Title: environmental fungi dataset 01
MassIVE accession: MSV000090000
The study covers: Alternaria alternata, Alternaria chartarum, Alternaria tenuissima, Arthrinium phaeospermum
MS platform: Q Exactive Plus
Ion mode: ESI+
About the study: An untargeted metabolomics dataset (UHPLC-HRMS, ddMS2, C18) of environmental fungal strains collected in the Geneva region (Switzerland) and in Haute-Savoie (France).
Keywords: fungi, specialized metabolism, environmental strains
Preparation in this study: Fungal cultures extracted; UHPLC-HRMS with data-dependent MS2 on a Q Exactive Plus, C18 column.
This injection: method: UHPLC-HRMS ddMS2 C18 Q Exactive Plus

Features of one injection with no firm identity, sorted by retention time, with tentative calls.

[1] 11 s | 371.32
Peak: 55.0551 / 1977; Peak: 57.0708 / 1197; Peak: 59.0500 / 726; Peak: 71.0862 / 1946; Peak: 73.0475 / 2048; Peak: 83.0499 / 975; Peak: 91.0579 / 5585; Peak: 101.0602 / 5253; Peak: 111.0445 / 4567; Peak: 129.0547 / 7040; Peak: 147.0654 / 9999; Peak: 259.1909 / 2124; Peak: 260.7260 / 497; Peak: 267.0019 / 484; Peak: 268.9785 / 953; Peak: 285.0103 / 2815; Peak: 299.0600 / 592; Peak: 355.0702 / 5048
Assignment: By mass alone: 147.0654 C6H11O4+, 129.0547 C6H9O3+, 111.0445 C6H7O2+, 101.0602 C5H9O2+. Formula: undetermined. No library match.

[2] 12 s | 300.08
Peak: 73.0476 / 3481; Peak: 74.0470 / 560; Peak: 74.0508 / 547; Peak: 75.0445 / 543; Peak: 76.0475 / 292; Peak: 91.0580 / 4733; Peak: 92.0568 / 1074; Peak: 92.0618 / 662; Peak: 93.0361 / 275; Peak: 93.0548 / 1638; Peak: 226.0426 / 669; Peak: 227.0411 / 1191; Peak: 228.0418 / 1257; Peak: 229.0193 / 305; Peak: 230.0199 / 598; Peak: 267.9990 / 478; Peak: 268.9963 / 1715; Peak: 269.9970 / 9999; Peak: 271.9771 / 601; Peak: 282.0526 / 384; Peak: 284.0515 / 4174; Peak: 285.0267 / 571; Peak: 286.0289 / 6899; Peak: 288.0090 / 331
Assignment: By mass alone: 93.0548 C3H9O3+, 75.0445 C3H7O2+. Formula: undetermined. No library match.

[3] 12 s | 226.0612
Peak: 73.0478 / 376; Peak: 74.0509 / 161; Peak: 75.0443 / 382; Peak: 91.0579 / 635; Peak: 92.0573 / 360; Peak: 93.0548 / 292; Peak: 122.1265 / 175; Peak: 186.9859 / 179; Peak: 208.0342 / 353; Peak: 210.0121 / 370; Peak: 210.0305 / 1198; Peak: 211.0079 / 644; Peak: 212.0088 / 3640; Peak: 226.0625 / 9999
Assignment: Formula: undetermined. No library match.

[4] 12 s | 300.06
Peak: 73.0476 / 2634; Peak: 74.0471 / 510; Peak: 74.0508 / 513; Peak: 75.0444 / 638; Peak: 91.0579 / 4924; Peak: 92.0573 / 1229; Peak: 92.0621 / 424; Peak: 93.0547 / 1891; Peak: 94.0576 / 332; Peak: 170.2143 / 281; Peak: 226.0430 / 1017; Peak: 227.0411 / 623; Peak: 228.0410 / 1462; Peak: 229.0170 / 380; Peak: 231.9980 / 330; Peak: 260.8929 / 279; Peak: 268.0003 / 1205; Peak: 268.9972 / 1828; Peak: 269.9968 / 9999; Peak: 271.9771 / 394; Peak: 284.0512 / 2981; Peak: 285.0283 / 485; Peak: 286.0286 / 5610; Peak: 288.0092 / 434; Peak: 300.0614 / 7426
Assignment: By mass alone: 93.0547 C3H9O3+, 75.0444 C3H7O2+. Formula: undetermined. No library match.

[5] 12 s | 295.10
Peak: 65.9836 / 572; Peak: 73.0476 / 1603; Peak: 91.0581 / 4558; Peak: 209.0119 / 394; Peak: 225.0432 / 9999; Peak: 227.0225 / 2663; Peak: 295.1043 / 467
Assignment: Reads as siloxane background ion. (p = 0.95)

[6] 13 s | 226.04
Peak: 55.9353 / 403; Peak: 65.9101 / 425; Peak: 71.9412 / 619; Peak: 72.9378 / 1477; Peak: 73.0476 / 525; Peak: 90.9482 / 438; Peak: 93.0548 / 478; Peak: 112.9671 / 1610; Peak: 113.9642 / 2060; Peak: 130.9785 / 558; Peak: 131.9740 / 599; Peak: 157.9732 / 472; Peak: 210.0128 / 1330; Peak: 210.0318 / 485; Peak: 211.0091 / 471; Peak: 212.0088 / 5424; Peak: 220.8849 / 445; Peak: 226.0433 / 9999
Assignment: Reads as inorganic or metal-containing ion. (p = 0.65)

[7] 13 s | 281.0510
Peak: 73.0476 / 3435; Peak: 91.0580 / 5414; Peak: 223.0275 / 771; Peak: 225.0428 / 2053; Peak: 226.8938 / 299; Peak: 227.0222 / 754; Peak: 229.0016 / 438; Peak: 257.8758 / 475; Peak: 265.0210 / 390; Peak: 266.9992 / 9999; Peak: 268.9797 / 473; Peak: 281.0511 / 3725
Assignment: Reads as siloxane background ion. (p = 0.95)

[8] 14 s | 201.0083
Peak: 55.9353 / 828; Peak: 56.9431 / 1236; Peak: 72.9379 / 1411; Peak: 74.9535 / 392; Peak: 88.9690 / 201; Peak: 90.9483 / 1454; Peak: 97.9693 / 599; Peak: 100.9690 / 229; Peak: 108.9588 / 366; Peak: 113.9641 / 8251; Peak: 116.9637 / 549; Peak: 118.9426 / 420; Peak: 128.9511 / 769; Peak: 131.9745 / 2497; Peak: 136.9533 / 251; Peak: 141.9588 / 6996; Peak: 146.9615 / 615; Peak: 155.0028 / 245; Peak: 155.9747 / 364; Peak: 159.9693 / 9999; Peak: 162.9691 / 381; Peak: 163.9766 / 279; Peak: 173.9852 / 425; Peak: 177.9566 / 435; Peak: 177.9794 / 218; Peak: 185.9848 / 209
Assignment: Reads as inorganic or metal-containing ion. (p = 0.80)

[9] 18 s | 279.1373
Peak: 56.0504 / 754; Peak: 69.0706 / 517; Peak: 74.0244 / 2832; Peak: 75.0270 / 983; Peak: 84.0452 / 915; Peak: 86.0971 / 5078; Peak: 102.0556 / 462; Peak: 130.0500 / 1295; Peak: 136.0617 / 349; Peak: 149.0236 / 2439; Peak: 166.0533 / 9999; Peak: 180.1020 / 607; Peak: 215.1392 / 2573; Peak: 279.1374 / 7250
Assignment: By mass alone: 130.0500 C5H8NO3+, 86.0971 C5H12N+. Commonly read as 86.0971 (leucine or isoleucine immonium), though other structures fit. Formula: undetermined. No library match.

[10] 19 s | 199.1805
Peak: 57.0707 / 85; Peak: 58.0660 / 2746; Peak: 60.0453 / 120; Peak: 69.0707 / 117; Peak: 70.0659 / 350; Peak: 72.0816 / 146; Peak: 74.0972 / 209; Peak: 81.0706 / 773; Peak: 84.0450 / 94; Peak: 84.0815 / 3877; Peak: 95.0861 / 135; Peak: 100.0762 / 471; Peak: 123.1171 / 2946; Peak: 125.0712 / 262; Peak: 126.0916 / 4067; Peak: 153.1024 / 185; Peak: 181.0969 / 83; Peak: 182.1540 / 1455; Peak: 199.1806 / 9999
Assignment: By mass alone: 126.0916 C7H12NO+, 123.1171 C9H15+, 100.0762 C5H10NO+. Formula: undetermined. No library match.

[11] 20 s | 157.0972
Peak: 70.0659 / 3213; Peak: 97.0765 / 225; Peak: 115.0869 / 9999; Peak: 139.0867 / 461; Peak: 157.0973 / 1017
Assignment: By mass alone: 115.0869 C5H11N2O+. Formula: undetermined. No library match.

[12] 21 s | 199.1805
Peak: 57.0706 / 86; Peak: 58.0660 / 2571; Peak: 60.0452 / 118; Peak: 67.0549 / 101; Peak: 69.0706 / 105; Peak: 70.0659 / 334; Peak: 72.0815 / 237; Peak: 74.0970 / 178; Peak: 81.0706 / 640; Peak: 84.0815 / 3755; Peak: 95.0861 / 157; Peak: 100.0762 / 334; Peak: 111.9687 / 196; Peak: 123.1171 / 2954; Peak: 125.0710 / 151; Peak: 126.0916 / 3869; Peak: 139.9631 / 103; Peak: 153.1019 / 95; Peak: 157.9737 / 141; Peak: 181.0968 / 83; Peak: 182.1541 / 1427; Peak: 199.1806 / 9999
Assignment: By mass alone: 126.0916 C7H12NO+, 123.1171 C9H15+, 100.0762 C5H10NO+. Formula: undetermined. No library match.

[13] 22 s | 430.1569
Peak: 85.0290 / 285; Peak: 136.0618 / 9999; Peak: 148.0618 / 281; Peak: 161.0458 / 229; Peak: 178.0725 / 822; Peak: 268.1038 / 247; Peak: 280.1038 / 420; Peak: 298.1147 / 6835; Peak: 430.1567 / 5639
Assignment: By mass alone: 136.0618 C5H6N5+. Commonly read as 136.0618 (protonated adenine), though other structures fit. Formula: undetermined. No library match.

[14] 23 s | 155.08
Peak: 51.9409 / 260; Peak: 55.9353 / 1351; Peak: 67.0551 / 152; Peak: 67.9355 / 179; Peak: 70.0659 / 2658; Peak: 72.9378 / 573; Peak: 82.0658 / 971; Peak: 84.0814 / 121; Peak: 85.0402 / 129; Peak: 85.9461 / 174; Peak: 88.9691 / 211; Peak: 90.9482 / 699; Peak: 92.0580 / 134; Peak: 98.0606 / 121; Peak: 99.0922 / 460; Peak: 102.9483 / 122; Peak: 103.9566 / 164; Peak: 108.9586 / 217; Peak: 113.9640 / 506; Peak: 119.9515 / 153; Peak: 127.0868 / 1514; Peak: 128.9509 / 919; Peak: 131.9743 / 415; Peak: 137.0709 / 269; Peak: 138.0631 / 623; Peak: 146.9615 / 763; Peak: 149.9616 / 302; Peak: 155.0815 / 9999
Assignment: By mass alone: 137.0709 C7H9N2O+, 127.0868 C6H11N2O+, 99.0922 C5H11N2+. Formula: undetermined. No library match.

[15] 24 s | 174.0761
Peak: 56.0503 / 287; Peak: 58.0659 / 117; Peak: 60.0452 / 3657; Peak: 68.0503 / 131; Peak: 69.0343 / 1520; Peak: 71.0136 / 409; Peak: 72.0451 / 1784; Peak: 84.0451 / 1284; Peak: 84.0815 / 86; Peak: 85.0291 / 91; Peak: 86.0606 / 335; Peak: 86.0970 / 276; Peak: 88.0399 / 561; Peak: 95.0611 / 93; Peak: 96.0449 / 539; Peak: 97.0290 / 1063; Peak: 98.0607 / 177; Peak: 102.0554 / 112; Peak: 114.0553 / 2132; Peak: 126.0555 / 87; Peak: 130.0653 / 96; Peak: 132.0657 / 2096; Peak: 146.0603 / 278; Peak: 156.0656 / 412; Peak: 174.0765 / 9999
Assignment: By mass alone: 156.0656 C7H10NO3+, 132.0657 C5H10NO3+, 114.0553 C5H8NO2+, 97.0290 C5H5O2+, 96.0449 C5H6NO+, 88.0399 C3H6NO2+, 86.0970 C5H12N+, 86.0606 C4H8NO+. Formula: undetermined. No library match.

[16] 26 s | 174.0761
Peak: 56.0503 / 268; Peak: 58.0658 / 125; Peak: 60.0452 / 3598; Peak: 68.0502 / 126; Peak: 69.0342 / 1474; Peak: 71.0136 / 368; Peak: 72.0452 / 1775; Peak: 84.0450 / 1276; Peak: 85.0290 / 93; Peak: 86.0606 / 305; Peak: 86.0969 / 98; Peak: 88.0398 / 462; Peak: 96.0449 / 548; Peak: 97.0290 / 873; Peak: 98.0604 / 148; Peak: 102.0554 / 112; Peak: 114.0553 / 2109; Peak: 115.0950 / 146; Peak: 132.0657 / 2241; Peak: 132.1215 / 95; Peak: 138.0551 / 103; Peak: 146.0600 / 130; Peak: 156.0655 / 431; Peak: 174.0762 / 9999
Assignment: By mass alone: 156.0655 C7H10NO3+, 132.0657 C5H10NO3+, 114.0553 C5H8NO2+, 97.0290 C5H5O2+, 96.0449 C5H6NO+, 88.0398 C3H6NO2+, 86.0606 C4H8NO+, 84.0450 C4H6NO+. Commonly read as 84.0450 (glutamate or glutamine fragment), though other structures fit. Formula: undetermined. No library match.

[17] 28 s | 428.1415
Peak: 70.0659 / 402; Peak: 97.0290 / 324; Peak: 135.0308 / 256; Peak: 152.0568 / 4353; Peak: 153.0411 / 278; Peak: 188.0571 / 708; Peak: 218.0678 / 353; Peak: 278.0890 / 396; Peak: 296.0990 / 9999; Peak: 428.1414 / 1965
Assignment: Formula: undetermined. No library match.

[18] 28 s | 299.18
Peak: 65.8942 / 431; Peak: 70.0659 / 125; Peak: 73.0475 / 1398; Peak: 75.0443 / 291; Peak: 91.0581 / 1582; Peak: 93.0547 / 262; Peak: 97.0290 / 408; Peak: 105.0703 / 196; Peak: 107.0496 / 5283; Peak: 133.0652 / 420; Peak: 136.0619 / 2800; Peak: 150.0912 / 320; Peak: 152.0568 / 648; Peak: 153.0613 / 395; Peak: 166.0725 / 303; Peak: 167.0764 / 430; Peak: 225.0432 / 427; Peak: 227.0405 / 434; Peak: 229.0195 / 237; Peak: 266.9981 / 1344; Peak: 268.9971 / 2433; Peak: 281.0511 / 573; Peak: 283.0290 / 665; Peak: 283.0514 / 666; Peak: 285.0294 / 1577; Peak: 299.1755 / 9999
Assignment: By mass alone: 150.0912 C9H12NO+, 107.0496 C7H7O+, 97.0290 C5H5O2+, 75.0443 C3H7O2+. Formula: undetermined. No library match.

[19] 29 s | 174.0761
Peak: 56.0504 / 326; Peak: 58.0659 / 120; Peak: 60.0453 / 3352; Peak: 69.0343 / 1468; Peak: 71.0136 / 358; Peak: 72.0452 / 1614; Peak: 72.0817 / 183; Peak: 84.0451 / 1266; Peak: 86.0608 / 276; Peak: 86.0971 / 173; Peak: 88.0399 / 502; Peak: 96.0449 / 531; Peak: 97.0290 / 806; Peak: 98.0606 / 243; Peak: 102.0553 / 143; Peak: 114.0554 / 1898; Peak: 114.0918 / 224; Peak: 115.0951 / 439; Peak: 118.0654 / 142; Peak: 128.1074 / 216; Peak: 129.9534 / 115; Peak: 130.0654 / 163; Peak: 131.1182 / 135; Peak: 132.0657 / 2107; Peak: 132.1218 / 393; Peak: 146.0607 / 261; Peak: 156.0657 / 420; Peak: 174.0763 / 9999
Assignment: By mass alone: 156.0657 C7H10NO3+, 132.0657 C5H10NO3+, 114.0918 C6H12NO+, 114.0554 C5H8NO2+, 98.0606 C5H8NO+, 97.0290 C5H5O2+, 96.0449 C5H6NO+, 88.0399 C3H6NO2+, 86.0971 C5H12N+. Formula: undetermined. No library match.
